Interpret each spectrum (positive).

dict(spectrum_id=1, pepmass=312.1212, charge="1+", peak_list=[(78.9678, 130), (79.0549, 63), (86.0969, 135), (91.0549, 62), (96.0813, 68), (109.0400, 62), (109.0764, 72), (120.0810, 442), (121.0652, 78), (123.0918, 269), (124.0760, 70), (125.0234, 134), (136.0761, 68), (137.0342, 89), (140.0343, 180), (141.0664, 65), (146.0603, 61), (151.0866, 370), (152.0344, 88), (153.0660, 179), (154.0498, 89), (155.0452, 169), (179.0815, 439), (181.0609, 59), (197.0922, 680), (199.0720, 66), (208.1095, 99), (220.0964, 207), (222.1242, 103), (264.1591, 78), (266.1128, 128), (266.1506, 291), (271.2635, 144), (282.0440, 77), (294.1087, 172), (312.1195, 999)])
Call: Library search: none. Formula: undetermined. Low-mass fragments fit 154.0498 C7H8NO3+, 153.0660 C7H9N2O2+, 151.0866 C8H11N2O+, 140.0343 C6H6NO3+, 125.0234 C6H5O3+, 123.0918 C7H11N2+, 120.0810 C8H10N+, 86.0969 C5H12N+. It comes off at 15.6 min.

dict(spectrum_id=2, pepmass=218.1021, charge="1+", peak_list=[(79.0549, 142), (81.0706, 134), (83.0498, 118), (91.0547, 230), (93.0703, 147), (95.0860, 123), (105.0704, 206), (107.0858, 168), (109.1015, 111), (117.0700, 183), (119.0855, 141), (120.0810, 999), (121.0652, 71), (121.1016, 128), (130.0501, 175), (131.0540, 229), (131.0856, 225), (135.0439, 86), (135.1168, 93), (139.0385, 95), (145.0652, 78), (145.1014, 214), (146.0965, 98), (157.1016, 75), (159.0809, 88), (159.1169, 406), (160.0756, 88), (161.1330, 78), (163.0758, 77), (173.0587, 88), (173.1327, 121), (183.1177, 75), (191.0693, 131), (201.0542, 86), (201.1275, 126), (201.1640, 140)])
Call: Fragment formulas: 130.0501 C5H8NO3+, 120.0810 C8H10N+, 107.0858 C8H11+, 105.0704 C8H9+, 93.0703 C7H9+, 91.0547 C7H7+. Tentative composition C9H16NO5+. It comes off at 15.8 min.

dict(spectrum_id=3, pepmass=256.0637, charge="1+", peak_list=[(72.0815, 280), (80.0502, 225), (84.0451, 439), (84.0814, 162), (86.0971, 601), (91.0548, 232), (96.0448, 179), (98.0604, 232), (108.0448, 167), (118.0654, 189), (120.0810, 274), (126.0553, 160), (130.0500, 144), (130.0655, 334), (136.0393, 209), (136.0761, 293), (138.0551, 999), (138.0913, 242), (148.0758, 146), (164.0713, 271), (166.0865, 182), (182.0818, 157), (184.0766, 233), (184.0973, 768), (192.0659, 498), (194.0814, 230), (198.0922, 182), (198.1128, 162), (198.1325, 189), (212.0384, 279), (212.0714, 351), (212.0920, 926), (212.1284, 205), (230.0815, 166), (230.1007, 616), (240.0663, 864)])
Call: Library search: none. Formula: undetermined. Low-mass fragments fit 138.0913 C8H12NO+, 138.0551 C7H8NO2+, 136.0761 C8H10NO+, 130.0655 C9H8N+, 120.0810 C8H10N+, 118.0654 C8H8N+, 98.0604 C5H8NO+, 91.0548 C7H7+. It comes off at 15.6 min.

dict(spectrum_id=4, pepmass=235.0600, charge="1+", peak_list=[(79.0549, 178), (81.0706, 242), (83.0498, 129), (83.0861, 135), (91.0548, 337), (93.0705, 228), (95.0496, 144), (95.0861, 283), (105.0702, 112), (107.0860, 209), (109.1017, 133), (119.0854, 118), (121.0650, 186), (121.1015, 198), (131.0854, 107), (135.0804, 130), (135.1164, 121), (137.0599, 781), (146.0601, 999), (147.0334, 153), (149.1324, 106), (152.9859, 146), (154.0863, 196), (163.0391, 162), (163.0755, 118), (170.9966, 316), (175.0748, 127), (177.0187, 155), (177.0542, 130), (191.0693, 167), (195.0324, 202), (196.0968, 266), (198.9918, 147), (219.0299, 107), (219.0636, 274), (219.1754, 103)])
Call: Tentative composition C12H11O5+. It comes off at 15.7 min.

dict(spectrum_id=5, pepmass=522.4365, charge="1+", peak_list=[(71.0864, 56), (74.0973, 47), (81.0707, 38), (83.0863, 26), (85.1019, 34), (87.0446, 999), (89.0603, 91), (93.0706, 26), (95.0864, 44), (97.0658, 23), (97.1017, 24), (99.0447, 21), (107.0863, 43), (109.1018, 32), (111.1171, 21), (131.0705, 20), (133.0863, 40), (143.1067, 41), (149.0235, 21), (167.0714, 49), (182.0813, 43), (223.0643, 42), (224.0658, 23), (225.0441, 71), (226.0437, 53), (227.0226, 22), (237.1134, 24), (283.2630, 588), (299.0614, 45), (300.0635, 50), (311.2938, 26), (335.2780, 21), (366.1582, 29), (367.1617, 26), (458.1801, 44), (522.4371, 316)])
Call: Tentative composition C28H60NO7+. The call may need more than this one scan. It comes off at 14.5 min.

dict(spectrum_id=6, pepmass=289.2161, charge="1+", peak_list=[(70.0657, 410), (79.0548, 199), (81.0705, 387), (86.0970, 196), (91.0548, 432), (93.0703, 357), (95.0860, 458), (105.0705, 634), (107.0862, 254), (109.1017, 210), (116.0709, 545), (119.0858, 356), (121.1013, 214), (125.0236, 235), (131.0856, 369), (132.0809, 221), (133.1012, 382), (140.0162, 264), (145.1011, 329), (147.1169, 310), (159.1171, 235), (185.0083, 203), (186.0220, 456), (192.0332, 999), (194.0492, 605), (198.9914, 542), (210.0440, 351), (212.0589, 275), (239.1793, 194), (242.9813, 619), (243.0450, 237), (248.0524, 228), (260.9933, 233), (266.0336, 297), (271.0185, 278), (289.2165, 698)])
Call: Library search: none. Formula: undetermined. Low-mass fragments fit 145.1011 C11H13+, 133.1012 C10H13+, 131.0856 C10H11+, 119.0858 C9H11+, 105.0705 C8H9+, 95.0860 C7H11+, 93.0703 C7H9+, 91.0548 C7H7+. It comes off at 15.7 min.

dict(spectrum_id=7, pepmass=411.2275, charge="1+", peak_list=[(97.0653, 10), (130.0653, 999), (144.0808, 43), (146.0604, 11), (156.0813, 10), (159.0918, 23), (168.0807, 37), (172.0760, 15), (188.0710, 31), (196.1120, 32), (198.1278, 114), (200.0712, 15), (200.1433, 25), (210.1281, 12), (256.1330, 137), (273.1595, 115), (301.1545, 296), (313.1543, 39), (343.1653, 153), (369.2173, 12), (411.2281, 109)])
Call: Fragments: 301.1545 C17H21N2O3+, 130.0653 C9H8N+. [M+H]+ of C24H30N2O4; a weak lead is C=CC(C)(C)C12CC3C(=O)OC(CC(C)C)C(=O)N3C1N(C(C)=O)c1ccccc12 or something close to it. Class: Carboxylic acids and derivatives. It comes off at 15.8 min.
Candidates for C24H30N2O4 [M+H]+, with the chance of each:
  C=CC(C)(C)C12CC3C(=O)OC(CC(C)C)C(=O)N3C1N(C(C)=O)c1ccccc12 0.29
  other 0.71

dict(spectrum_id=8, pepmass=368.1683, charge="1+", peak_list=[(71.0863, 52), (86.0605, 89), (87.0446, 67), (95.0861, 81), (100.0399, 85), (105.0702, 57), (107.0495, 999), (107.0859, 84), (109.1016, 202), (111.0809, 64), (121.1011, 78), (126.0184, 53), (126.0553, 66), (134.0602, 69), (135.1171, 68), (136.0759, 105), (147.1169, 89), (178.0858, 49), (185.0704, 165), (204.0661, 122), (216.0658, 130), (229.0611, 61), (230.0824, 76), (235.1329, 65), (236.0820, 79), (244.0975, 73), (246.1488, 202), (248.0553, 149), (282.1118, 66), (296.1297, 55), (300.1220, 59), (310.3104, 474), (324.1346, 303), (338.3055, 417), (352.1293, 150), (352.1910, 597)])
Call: Tentative composition C21H23N2O4+. What was isolated is the M+1 isotope of that ion. It comes off at 15.0 min.

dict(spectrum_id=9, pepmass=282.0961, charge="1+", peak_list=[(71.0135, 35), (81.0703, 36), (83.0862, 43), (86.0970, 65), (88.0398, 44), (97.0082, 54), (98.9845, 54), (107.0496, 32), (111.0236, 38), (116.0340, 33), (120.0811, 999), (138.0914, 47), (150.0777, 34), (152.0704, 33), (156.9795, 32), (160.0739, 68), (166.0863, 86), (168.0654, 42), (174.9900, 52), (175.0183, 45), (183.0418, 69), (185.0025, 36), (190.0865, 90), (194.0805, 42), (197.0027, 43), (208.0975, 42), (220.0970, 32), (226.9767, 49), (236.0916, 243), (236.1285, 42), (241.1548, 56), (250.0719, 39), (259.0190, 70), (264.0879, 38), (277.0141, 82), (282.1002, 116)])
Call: Peaks explained: 236.0916 C11H11N5Na+, 120.0811 C8H10N+. Tentative composition C12H13N5NaO2+. It comes off at 15.8 min.

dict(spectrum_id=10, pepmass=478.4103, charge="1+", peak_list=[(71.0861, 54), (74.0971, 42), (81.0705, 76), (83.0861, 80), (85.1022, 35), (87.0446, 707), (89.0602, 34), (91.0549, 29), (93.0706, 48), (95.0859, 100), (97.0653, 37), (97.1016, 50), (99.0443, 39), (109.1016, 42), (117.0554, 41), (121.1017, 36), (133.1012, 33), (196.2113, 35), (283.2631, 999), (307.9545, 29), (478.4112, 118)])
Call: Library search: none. Ranked ion formulas (unconfirmed): C26H56NO6+ (54% of fragment height). Low-mass fragments fit 95.0859 C7H11+, 87.0446 C4H7O2+, 83.0861 C6H11+, 71.0861 C5H11+. It comes off at 14.6 min.

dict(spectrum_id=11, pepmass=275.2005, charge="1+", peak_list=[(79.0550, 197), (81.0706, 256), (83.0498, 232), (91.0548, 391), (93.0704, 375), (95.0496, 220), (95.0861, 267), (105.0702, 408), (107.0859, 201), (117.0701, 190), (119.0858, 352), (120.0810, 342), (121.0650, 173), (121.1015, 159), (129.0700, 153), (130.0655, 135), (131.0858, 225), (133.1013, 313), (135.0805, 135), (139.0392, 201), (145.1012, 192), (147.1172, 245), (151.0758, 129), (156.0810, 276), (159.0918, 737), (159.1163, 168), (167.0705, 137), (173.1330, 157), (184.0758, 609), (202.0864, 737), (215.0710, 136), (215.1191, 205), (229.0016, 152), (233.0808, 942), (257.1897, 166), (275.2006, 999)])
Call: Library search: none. Formula: undetermined. Losses from the precursor: H2O to 257.1897. Low-mass fragments fit 147.1172 C11H15+, 133.1013 C10H13+, 131.0858 C10H11+, 119.0858 C9H11+, 105.0702 C8H9+, 95.0861 C7H11+, 93.0704 C7H9+, 91.0548 C7H7+. It comes off at 15.9 min.

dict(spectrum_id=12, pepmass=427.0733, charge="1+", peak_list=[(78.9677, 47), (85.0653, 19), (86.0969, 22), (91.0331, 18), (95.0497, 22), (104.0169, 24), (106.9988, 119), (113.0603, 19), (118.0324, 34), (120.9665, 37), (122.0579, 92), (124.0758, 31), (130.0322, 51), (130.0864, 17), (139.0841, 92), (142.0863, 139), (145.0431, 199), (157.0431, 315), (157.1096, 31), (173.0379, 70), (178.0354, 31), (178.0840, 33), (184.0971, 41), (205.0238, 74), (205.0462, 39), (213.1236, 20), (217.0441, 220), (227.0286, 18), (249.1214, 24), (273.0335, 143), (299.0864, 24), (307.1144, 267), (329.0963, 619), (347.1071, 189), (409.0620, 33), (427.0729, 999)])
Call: [M+Na]+ of C12H25N2O7PS2; best candidate, uncertain: CSSCCNC(=O)CCNC(=O)C(O)C(C)(C)COP(=O)(O)O. This ion alone may not settle the call. It comes off at 15.8 min.

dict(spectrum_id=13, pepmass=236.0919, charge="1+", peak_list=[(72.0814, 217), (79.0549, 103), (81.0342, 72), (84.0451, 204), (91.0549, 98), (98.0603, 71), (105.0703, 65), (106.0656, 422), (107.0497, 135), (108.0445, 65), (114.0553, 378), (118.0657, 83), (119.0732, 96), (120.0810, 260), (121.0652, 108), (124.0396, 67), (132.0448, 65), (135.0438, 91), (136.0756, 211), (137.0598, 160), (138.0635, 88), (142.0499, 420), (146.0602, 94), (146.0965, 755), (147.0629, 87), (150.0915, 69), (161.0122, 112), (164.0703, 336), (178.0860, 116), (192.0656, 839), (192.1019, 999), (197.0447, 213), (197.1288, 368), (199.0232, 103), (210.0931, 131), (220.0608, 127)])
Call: Assigned ions: 192.1019 C11H14NO2+, 192.0656 C10H10NO3+, 146.0965 C10H12N+. Ion C12H14NO4+, likely [M+H]+ of C12H13NO4; structure open. It comes off at 15.7 min.
Candidates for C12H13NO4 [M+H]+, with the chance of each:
  2-phenyl-2-(prop-2-enoxycarbonylamino)acetic acid, C=CCOC(=O)NC(C(=O)O)c1ccccc1 0.26
  other 0.74

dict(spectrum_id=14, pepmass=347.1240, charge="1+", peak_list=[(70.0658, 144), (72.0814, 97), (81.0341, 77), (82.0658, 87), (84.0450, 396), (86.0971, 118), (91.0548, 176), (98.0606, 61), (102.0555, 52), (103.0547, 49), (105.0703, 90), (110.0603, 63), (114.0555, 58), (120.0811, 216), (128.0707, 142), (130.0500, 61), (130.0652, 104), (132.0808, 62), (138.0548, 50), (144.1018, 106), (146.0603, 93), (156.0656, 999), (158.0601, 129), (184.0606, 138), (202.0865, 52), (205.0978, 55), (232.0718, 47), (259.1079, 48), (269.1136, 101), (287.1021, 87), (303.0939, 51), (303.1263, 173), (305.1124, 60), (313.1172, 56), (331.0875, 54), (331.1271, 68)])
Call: Tentative composition C17H19N2O6+. The call may need more than this one scan. It comes off at 15.6 min.
Candidates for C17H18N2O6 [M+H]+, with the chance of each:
  O=C(O)c1cc2c([nH]c3ccccc32)c(C(O)CC(O)C(O)CO)n1 (in silico) 0.10
  other 0.90

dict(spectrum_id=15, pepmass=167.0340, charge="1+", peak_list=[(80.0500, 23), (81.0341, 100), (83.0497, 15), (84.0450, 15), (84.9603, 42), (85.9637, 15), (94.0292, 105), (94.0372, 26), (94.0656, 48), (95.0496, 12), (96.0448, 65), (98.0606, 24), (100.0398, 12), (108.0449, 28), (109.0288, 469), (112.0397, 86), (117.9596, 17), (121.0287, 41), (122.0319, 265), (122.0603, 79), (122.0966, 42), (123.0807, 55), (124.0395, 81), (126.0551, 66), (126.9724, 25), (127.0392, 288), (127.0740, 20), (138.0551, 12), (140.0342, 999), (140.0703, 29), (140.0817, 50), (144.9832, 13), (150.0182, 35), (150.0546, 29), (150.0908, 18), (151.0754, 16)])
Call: Fragment formulas: 121.0287 C7H5O2+, 109.0288 C6H5O2+, 81.0341 C5H5O+. Composition C8H7O4+; not identified further. Some main peaks are unassigned, so the spectrum may be mixed. It comes off at 15.6 min.

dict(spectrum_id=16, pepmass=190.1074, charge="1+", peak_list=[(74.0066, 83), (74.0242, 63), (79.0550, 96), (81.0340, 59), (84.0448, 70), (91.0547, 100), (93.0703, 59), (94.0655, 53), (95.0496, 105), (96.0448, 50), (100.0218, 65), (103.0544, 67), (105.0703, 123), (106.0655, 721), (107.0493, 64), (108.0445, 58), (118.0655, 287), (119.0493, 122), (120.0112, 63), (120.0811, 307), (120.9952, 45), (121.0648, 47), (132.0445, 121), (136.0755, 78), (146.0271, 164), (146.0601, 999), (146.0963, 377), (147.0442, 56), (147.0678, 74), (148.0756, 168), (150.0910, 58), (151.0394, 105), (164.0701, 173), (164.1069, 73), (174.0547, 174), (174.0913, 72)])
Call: Main product ions: 119.0493 C8H7O+, 118.0655 C8H8N+, 106.0655 C7H8N+, 95.0496 C6H7O+. Composition C8H16NO4+; not identified further. Some main peaks are unassigned, so the spectrum may be mixed. It comes off at 15.7 min.

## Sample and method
Species named by the depositors: Streptomyces
Acquired on: Q Exactive
Study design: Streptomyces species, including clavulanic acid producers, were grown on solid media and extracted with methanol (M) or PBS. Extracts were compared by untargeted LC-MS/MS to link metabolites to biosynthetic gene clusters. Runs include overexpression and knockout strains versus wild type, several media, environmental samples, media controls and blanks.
Genotype: wild type
Extract: methanol
Dataset: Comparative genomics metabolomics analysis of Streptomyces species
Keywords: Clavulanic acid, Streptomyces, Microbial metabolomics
